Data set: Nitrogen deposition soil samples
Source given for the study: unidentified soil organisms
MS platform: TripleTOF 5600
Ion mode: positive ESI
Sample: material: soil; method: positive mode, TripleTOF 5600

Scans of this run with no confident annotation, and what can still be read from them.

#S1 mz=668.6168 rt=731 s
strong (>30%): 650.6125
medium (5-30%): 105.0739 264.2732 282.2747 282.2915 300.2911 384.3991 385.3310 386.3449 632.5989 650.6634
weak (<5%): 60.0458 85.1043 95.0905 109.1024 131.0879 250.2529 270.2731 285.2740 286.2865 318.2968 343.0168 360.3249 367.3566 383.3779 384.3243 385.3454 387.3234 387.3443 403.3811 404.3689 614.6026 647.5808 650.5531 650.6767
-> Ion formula probably C41H82NO5+. A better scan would help confirm this.

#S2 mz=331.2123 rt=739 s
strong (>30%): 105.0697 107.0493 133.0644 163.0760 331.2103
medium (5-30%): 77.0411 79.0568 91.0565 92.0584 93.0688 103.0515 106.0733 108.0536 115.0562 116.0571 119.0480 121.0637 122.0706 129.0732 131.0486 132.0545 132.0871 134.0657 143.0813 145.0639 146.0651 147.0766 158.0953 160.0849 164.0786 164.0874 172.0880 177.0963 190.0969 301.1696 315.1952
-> By mass alone: 143.0813 C6H11N2O2+, 122.0706 C6H8N3+, 105.0697 C8H9+. No confident formula. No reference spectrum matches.

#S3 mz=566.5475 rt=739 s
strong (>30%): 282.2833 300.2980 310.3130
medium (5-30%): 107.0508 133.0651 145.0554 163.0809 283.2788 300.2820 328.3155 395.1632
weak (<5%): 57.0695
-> Ion formula probably C36H72NO3+. A better scan would help confirm this. Some main peaks are unassigned, so the spectrum may be mixed.

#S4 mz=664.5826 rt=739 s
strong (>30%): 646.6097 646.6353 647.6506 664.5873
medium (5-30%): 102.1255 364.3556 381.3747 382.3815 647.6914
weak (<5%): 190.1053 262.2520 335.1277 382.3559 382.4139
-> Ion formula probably C39H79NNaO5+. Another ion of the same compound would help confirm this.

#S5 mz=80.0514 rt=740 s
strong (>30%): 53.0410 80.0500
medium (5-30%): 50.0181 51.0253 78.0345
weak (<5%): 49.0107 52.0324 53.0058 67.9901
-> The ion is C5H6N+.

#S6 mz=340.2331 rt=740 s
strong (>30%): 73.0297 89.0605 [C4H9O2+] 133.0863 [C6H13O3+] 145.1211 [C8H17O2+] 295.2097 [C14H31O6+ (CH3NO lost)]
medium (5-30%): 41.0419 45.0368 57.0737 60.0847 80.0543 83.0874 87.0425 101.0973 101.1030 177.1186 189.1486 [C10H21O3+] 239.1463
weak (<5%): 177.1036
-> Ion formula probably C15H34NO7+. This spectrum alone may not be enough to confirm it.
Possible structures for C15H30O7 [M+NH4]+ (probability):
  C=CCOCCOCCOCCOCCOCCOCCO (15%)
  C=C(C)OCCOCCOCCOCCOCCOCCO (3%)
  something else (82%)

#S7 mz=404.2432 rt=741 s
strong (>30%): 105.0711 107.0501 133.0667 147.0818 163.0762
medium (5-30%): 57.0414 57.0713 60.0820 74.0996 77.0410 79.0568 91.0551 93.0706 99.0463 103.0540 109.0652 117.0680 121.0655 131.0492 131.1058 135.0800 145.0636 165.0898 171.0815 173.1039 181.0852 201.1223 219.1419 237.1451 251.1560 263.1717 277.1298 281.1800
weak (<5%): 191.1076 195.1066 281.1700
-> Likely formula C23H33NO5 ([M+H]+, ion C23H34NO5+).

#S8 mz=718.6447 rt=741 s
strong (>30%): 384.3255 [C26H42NO+] 401.3509 [C26H45N2O+] 665.5935 [C44H77N2O2+ (2 H2O + NH3 lost)] 701.6162 [C44H81N2O4+ (NH3 lost)]
medium (5-30%): 355.2996 [C25H39O+] 683.6042 [C44H79N2O3+ (H2O + NH3 lost)]
weak (<5%): 105.0705 117.0686 131.0871 367.2982 666.6021 702.6223
-> Likely formula C44H80N2O4 ([M+NH4]+, ion C44H84N3O4+).
Possible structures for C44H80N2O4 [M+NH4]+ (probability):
  CCCCCCC(O)CCCCCCCCCCC(=O)NCc1cccc(CNC(=O)CCCCCCCCCCC(O)CCCCCC)c1 (30%)
  CCCCCCC(O)CCCCCCCCCCC(=O)NCc1ccc(CNC(=O)CCCCCCCCCCC(O)CCCCCC)cc1 (8%)
  something else (62%)

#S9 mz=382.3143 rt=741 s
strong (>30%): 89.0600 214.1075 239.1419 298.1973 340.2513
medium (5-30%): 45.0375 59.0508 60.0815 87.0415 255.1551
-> By mass alone: 89.0600 C4H9O2+, 60.0815 C3H10N+. No confident formula. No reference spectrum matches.

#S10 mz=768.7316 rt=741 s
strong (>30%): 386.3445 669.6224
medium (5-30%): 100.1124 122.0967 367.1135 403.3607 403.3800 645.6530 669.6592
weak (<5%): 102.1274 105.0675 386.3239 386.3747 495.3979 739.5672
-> By mass alone: 122.0967 C8H12N+, 100.1124 C6H14N+. No confident formula. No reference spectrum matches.

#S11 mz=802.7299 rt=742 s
strong (>30%): 102.1285 386.3452 802.7348 [C51H96NO5+ precursor]
medium (5-30%): 105.0694 [C8H9+] 118.1208 401.3453 402.3647 403.3625 622.6216 640.6145 [C44H80O2+•] 665.5919 666.5797 667.6340 [C46H83O2+] 685.5922 685.6125 [C45H81O4+] 701.6095 [C45H81O5+] 701.6338 703.6361 [C49H83O2+ (C2H13NO3 lost)]
weak (<5%): 194.1110 384.3325 385.3106 385.3272 640.6467 681.6702 703.6206
-> Ion formula probably C51H96NO5+.

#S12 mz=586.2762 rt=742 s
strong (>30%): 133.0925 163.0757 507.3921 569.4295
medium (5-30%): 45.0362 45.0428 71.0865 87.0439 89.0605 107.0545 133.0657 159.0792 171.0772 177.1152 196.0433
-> Ion formula probably C35H40NO7+. A better scan would help confirm this.

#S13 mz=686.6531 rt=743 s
strong (>30%): 386.3403 [C26H44NO+] 403.3680 [C26H47N2O+] 669.6260 [C44H81N2O2+ (NH3 lost)]
medium (5-30%): 105.0701 [C8H9+] 387.3456 668.6114
weak (<5%): 122.0969 384.3229 385.3285 401.3500 402.3593 404.3681 670.6229
-> Likely formula C44H80N2O2 ([M+NH4]+, ion C44H84N3O2+).
Possible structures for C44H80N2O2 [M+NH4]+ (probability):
  CCCCCCCCCCCCCCCCCC(=O)NCc1cccc(CNC(=O)CCCCCCCCCCCCCCCCC)c1 (48%)
  CCCCCCCCCCCCCCCCCC(=O)NCc1ccc(CNC(=O)CCCCCCCCCCCCCCCCC)cc1 (3%)
  something else (49%)

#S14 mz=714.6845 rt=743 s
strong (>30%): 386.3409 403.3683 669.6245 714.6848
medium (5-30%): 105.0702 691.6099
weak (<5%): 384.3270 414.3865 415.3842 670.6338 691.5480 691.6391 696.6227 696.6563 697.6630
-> Losses from the precursor: C2H7N to 669.6245. By mass alone: 105.0702 C8H9+. Formula candidates: C46H88N3O2+ (score 0.14, explains 79%). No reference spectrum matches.

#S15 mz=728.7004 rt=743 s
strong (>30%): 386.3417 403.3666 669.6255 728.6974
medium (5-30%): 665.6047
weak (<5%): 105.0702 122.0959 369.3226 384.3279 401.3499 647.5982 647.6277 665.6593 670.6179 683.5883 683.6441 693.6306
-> Losses from the precursor: C3H9N to 669.6255. Formula candidates: C47H90N3O2+ (score 0.19, explains 80%). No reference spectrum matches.

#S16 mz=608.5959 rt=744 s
strong (>30%): 590.5847 [C39H76NO2+ (H2O lost)] 608.5930 [C39H78NO3+ precursor]
medium (5-30%): 256.2630 [C16H34NO+] 334.3470 [C23H44N+] 352.3557 [C23H46NO+] 572.5732 [C39H74NO+ (2 H2O lost)]
weak (<5%): 95.0861 270.2786 338.3458 353.3597 356.3436 370.3636 563.4518 591.5927
-> Tentatively the lipid Cer 39:1;O2 (C39H77NO3, [M+H]+).
